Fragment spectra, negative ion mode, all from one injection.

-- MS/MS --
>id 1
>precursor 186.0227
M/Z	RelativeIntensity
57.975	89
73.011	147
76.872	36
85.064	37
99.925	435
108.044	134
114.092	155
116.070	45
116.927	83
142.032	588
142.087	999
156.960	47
Ion formula probably C7H8NO3S-. Much of the strong signal is not assigned to this ion. The spectrum may be mixed. Retention 37 s. CE 57.

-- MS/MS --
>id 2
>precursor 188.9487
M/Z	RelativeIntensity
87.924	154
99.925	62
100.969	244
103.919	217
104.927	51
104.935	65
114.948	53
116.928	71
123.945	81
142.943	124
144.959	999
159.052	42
Reads as inorganic or metal-containing ion. Retention 45 s. CE 57.

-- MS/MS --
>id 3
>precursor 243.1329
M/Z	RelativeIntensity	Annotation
64.083	15
66.034	104	C4H4N-
68.013	58	C3H2NO-
82.029	274	C4H4NO-
86.096	15
94.029	23
97.012	16
108.045	23
110.001	29
110.024	999	C5H4NO2-
111.019	83	C4H3N2O2-
122.024	52	C6H4NO2-
124.040	21
132.030	21
140.035	140	C6H6NO3-
149.130	15
152.035	256
153.030	146
164.036	14
182.047	16
200.056	657
200.078	17
The ion is C11H19N2O4-. Likely class: Carboxylic acids and derivatives. This scan alone may not settle the call. The spectrum may be mixed. Retention 102 s. CE 57.

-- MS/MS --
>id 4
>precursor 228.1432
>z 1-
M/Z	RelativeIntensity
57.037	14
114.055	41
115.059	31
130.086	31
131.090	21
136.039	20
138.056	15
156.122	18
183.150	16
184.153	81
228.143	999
The ion is C11H19N2O3-. The selected precursor is its M+1 isotope peak. Retention 142 s. CE 57.

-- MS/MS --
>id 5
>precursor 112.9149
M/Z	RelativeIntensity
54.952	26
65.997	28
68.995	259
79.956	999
Reads as inorganic or metal-containing ion. The spectrum may be mixed. Retention 185 s. CE 57.

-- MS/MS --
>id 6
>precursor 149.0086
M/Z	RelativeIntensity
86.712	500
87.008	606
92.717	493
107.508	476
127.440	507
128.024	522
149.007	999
The ion is C4H5O6-. This scan alone may not settle the call. Much of the strong signal is not assigned to this ion. Retention 189 s. CE 57.

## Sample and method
MS platform: Thermo Q Exactive HF hybrid Orbitrap
Treatment: DextrorphanDtartrate
Medium: Brain Heart Infusion
Dose: 20 µM
Material: bacterial growth medium
Run type: medium control
Sample metadata: sample source: bacterial growth media
Project: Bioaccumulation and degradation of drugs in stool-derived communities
